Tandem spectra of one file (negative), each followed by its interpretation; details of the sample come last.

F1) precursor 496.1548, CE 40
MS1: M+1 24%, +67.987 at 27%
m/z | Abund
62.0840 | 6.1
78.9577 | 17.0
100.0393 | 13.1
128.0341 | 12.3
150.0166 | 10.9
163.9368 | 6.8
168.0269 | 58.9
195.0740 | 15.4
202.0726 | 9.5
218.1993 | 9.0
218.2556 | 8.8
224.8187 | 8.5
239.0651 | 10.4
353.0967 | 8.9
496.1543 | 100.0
Likely (anNAM)-Ae, CC(=O)NC1C2OCC(O2)C(O)C1OC(C)C(=O)NC(C)C(=O)NC(CCC(=O)O)C(=O)O or a close isomer (C19H29N3O11, [M+Na-2H]-). This ion alone may not settle the call. It comes off at 312 s.
Annotated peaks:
100.0393 C4H6NO2-
128.0341 C5H6NO3-
150.0166 C5H5NNaO3-
195.0740 C7H12N2NaO3-
202.0726 C8H12NO5-
496.1543 C19H27N3NaO11- precursor

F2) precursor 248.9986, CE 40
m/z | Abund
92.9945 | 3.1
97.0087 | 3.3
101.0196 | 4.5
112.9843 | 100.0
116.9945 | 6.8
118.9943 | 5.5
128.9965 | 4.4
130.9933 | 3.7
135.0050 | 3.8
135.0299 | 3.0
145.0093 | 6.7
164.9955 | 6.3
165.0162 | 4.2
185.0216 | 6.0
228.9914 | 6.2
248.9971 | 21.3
Tentative composition C7H3F6O3-. This scan alone may not settle the call. The spectrum may be mixed. It comes off at 312 s.
Annotated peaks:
101.0196 C5H3F2-
112.9843 C2F3O2-
116.9945 C5F3-
164.9955 C6HF4O- loss of CH2F2O2
228.9914 C7H2F5O3- loss of HF
248.9971 C7H3F6O3- precursor

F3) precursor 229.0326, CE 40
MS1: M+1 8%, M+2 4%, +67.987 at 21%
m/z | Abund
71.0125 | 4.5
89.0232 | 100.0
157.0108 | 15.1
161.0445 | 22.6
C7H10NaO7-; most likely C6H10O5 as [M-H+HCOONa]-. No structure assigned. This ion alone may not settle the call. It comes off at 312 s.
Annotated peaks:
71.0125 C3H3O2-
89.0232 C3H5O3-
157.0108 C4H6NaO5- loss of C3H4O2
161.0445 C6H9O5- loss of CHNaO2

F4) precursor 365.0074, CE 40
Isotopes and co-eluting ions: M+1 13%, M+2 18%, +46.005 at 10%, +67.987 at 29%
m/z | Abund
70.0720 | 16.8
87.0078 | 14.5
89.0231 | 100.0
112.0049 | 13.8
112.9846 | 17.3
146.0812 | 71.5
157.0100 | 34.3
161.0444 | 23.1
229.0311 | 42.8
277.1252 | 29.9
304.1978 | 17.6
No confident match or formula. It comes off at 313 s.

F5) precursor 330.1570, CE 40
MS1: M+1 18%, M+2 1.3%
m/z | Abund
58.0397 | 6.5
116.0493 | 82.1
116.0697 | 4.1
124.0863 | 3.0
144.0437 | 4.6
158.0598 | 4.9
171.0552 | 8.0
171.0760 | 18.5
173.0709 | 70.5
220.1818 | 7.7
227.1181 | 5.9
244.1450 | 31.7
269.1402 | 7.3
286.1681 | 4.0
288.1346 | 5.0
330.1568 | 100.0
Unknown. It comes off at 313 s.

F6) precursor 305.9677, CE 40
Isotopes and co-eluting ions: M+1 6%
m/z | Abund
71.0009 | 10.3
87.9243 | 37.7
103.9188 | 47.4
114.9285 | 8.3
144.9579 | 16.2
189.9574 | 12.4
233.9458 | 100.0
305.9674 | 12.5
Reads as inorganic or metal-containing ion. It comes off at 313 s.

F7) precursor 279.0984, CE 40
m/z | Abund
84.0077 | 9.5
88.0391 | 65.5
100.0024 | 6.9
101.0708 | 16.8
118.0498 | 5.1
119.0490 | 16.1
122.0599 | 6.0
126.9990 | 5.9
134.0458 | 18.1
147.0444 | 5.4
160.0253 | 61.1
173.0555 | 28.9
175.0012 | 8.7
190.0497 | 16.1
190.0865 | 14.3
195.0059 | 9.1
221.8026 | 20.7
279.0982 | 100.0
Tentatively CC(NC(=O)C(Cc1ccc(O)cc1)NC=O)C(=O)O or a related isomer (C13H16N2O5, [M-H]-). The spectrum may be mixed. It comes off at 313 s.
Structure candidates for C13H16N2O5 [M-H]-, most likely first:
CC(NC(=O)C(Cc1ccc(O)cc1)NC=O)C(=O)O, p=0.56
something else, p=0.44
Annotated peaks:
84.0077 C3H2NO2-
88.0391 C3H6NO2-
100.0024 C3H2NO3-
101.0708 C4H9N2O-
118.0498 C4H8NO3-
119.0490 C8H7O-
122.0599 C7H8NO-
134.0458 C4H8NO4-
147.0444 C9H7O2-
160.0253 C5H6NO5-
173.0555 C6H9N2O4-
190.0497 C10H8NO3- loss of C3H7NO2
190.0865 C11H12NO2- loss of C2H3NO3
279.0982 C13H15N2O5- precursor

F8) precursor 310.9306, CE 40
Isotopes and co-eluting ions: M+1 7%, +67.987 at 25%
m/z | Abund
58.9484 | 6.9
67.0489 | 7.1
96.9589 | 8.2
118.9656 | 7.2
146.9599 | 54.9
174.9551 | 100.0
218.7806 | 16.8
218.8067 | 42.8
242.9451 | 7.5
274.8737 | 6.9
Reads as inorganic or metal-containing ion. It comes off at 313 s.

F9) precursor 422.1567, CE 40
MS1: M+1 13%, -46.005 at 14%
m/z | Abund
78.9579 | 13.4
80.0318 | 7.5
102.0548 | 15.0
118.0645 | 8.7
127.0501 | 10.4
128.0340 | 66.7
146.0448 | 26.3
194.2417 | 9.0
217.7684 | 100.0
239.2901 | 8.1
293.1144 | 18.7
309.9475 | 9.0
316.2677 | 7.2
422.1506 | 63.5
Mass differences fit C5H7NO3 to 293.1144. It comes off at 313 s.

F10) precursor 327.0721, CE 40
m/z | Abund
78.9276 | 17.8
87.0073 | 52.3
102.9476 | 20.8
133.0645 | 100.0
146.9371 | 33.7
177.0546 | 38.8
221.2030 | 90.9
Tentative composition C14H15O9-. The spectrum may be mixed. It comes off at 313 s.
Structure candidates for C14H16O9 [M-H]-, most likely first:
Sephchc, C=C(OC1C=CC(C(=O)CCC(=O)O)C(C(=O)O)C1O)C(=O)O, p=0.43
something else, p=0.57
Annotated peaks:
87.0073 C3H3O3-
133.0645 C9H9O-
177.0546 C10H9O3-

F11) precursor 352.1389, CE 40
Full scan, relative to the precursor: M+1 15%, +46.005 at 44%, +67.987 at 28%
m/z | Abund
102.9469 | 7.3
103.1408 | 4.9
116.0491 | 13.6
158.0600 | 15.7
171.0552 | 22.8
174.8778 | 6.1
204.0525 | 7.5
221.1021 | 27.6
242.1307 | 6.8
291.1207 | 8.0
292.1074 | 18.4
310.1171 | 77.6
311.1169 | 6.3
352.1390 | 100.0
Unknown. It comes off at 313 s.

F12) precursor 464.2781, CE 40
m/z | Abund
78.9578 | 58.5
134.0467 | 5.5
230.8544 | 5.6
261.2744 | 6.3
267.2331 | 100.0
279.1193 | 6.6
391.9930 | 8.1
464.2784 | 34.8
Probably LPE 17:1, C22H44NO7P, as [M-H]-. The spectrum may be mixed. It comes off at 314 s.
Annotated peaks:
78.9578 O3P-
267.2331 C17H31O2-
464.2784 C22H43NO7P- precursor

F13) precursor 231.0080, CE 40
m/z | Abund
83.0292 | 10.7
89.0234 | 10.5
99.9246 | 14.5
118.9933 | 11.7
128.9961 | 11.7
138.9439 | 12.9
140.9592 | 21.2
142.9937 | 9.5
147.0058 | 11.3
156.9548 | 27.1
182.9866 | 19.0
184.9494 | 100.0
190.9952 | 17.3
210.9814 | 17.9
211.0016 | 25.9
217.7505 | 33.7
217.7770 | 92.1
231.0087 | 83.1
Reads as inorganic or metal-containing ion. This scan alone may not settle the call. The spectrum may be mixed. It comes off at 314 s.

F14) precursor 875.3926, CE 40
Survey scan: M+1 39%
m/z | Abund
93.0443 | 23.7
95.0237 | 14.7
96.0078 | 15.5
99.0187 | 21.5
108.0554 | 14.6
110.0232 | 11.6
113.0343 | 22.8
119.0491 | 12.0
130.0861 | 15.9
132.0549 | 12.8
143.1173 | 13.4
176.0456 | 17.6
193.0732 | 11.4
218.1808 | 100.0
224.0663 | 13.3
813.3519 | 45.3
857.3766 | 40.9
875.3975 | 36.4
Tentative composition C43H55N8O12-. It comes off at 314 s.
Annotated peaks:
93.0443 C5H5N2-
95.0237 C4H3N2O-
96.0078 C4H2NO2-
99.0187 C3H3N2O2-
108.0554 C5H6N3-
113.0343 C4H5N2O2-
119.0491 C8H7O-
130.0861 C6H12NO2-
132.0549 C7H6N3-
143.1173 C7H15N2O-
176.0456 C8H6N3O2-
193.0732 C8H9N4O2-
813.3519 C41H49N8O10- loss of C2H6O2
857.3766 C43H53N8O11- loss of H2O
875.3975 C43H55N8O12- precursor

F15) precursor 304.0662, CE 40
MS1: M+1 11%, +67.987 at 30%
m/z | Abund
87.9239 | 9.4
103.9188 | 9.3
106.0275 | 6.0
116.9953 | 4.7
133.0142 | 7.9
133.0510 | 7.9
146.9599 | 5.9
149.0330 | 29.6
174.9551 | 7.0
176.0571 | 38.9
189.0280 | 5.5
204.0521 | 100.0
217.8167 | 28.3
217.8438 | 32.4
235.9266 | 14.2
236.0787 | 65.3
Tentatively Guanosine, Nc1nc2c(ncn2C2OC(CO)C(O)C2O)c(=O)[nH]1 or a related isomer (C10H13N5O5, [M+Na-2H]-). Likely class: Purine nucleosides. This ion alone may not settle the call. It comes off at 314 s.
Annotated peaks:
106.0275 C4H5NNaO-
149.0330 C5H6N2NaO2-
189.0280 C7H6N2NaO3-
204.0521 C8H6N5O2-
236.0787 C9H10N5O3- loss of CHNaO2

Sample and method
Sample origin: Edwardsiella tarda
Instrument: Agilent 6470A
Medium: M9 minimal medium
Strain: ATCC 15947
Material: Bacterial cells
Time: 5 h
Treatment: exogenous L-arginine
Run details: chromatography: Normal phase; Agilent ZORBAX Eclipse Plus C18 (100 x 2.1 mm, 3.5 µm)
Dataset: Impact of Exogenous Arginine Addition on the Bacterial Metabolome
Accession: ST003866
